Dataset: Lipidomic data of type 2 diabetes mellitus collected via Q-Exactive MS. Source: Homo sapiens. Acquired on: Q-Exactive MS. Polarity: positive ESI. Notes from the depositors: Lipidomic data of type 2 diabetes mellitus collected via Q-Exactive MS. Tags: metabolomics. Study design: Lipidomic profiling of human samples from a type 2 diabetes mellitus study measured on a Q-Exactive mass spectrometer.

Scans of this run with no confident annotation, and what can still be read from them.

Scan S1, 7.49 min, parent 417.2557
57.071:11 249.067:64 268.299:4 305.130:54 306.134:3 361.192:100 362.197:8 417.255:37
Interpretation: Ion C25H38O3P+, likely [M+H]+ of C25H37O3P; structure open.

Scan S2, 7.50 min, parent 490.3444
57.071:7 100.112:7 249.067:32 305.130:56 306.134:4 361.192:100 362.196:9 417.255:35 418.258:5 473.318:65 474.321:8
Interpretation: Tentative composition C29H49NO3P+. This scan alone may not settle the call.

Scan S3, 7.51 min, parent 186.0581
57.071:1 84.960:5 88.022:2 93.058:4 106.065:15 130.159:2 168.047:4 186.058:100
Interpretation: Tentative composition C8H12NO2S+. (p = 0.62).
Annotated peaks: 57.071 C4H9+; 88.022 C3H6NS+; 93.058 C6H7N+•; 106.065 C7H8N+; 168.047 C8H10NOS+; 186.058 C8H12NO2S+ precursor

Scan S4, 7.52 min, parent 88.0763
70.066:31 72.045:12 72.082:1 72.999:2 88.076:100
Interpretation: Ion C4H10NO+, likely [M+H]+ of C4H9NO; structure open. (p = 0.83).
Annotated peaks: 70.066 C4H8N+; 72.045 C3H6NO+; 88.076 C4H10NO+ precursor

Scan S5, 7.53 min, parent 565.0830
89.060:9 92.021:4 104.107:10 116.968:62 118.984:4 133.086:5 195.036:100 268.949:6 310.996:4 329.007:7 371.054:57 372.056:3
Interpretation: Small ions: 104.107 C5H14NO+, 89.060 C4H9O2+.

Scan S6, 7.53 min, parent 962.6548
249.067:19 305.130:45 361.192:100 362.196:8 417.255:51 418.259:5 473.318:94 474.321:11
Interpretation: Tentative composition C58H94NO6P2+. This ion alone may not settle the call. (p = 0.74).
Annotated peaks: 361.192 C14H35O6P2+; 417.255 C18H43O6P2+; 473.318 C22H51O6P2+

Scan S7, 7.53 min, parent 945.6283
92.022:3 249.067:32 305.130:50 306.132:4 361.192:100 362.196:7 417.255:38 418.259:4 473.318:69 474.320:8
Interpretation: Tentative composition C58H91O6P2+. This ion alone may not settle the call. (p = 0.69).
Annotated peaks: 361.192 C14H35O6P2+; 417.255 C18H43O6P2+; 473.318 C22H51O6P2+

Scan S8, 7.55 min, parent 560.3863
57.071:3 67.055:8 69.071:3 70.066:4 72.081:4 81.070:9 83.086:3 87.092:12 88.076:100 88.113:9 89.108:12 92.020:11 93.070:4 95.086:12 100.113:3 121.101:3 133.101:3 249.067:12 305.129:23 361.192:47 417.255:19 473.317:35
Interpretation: Small ions: 95.086 C7H11+, 89.108 C4H13N2+, 88.113 C5H14N+, 88.076 C4H10NO+, 87.092 C4H11N2+, 81.070 C6H9+, 67.055 C5H7+.

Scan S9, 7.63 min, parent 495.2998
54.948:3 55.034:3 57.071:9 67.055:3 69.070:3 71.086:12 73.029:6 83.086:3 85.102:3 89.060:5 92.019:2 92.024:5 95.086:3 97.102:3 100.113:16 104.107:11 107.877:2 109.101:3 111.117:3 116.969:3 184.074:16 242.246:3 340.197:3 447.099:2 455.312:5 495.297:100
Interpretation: Small ions: 111.117 C8H15+, 109.101 C8H13+, 104.107 C5H14NO+, 100.113 C6H14N+, 97.102 C7H13+, 95.086 C7H11+, 89.060 C4H9O2+, 85.102 C6H13+, 83.086 C6H11+, 73.029 C3H5O2+, 71.086 C5H11+, 69.070 C5H9+, 67.055 C5H7+. Commonly read as 104.107 (choline), 89.060 (polyethylene glycol unit), though other structures fit.

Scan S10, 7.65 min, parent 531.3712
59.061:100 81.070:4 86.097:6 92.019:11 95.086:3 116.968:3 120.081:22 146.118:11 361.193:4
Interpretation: Tentative composition C31H52N2O3P+. This ion alone may not settle the call. (p = 0.51).
Annotated peaks: 59.061 C2H7N2+; 86.097 C5H12N+; 120.081 C8H10N+

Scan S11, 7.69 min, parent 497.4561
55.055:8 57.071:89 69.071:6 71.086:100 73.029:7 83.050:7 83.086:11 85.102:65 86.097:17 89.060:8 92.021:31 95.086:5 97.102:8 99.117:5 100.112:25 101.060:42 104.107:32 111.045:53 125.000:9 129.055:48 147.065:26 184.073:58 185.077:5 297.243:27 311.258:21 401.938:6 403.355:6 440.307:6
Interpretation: Small ions: 129.055 C6H9O3+, 111.045 C6H7O2+, 104.107 C5H14NO+, 101.060 C5H9O2+, 100.112 C6H14N+, 99.117 C7H15+, 97.102 C7H13+, 95.086 C7H11+, 89.060 C4H9O2+, 86.097 C5H12N+, 85.102 C6H13+, 83.086 C6H11+, 83.050 C5H7O+, 73.029 C3H5O2+, 71.086 C5H11+, 69.071 C5H9+. Commonly read as 104.107 (choline), though other structures fit.

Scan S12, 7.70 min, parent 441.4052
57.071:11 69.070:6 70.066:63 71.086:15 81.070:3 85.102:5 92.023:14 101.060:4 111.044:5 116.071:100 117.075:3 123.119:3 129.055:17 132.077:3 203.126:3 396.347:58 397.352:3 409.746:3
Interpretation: Ranked ion formulas (unconfirmed): C26H53N2O3+, score 0.62. The first would be C26H52N2O3 as [M+H]+. If C26H53N2O3+: main product ions: 396.347 C24H46NO3+, 129.055 C6H9O3+, 116.071 C5H10NO2+, 111.044 C6H7O2+, 101.060 C5H9O2+, 85.102 C6H13+, 71.086 C5H11+, 70.066 C4H8N+, 69.070 C5H9+, 57.071 C4H9+.

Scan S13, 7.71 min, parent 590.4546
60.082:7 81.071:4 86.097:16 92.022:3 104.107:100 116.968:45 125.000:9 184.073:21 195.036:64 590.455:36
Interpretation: Ion C32H65NO6P+, likely [M+H]+ of C32H64NO6P; structure open. (p = 0.89).
Annotated peaks: 60.082 C3H10N+; 86.097 C5H12N+; 104.107 C5H14NO+; 125.000 C2H6O4P+; 184.073 C5H15NO4P+; 590.455 C32H65NO6P+ precursor

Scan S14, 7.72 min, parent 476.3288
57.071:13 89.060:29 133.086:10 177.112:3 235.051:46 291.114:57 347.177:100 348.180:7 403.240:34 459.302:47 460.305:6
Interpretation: Tentative composition C28H47NO3P+.

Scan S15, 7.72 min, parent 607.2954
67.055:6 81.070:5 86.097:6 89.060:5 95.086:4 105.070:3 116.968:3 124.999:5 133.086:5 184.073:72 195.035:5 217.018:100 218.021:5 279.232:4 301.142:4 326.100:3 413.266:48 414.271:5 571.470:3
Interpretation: Small ions: 133.086 C6H13O3+, 89.060 C4H9O2+, 86.097 C5H12N+, 81.070 C6H9+, 67.055 C5H7+.

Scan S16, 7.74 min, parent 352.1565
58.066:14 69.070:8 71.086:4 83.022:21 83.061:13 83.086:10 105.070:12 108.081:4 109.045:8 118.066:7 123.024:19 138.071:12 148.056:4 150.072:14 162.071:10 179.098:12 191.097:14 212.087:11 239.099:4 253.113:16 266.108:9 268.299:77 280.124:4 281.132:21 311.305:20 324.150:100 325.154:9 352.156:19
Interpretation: Small ions: 118.066 C8H8N+, 105.070 C8H9+, 83.086 C6H11+, 83.061 C4H7N2+, 69.070 C5H9+.

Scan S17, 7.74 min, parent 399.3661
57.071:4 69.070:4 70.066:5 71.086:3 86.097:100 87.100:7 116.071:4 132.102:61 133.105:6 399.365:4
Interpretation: Tentative composition C24H48NO3+. What was isolated is the M+1 isotope of that ion. (p = 0.55)

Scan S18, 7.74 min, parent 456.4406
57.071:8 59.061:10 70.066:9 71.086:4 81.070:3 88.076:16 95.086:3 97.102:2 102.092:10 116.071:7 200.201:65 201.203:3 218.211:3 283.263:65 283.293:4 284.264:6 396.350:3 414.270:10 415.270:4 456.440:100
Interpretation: Tentative composition C28H58NO3+. (p = 0.89).
Annotated peaks: 57.071 C4H9+; 71.086 C5H11+; 81.070 C6H9+; 95.086 C7H11+; 200.201 C12H26NO+; 456.440 C28H58NO3+ precursor

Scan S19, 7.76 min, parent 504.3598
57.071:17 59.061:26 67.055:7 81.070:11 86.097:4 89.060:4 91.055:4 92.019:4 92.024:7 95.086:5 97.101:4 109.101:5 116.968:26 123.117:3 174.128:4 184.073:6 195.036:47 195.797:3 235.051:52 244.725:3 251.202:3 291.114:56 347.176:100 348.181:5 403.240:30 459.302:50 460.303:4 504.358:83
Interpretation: Small ions: 81.070 C6H9+, 67.055 C5H7+, 57.071 C4H9+.
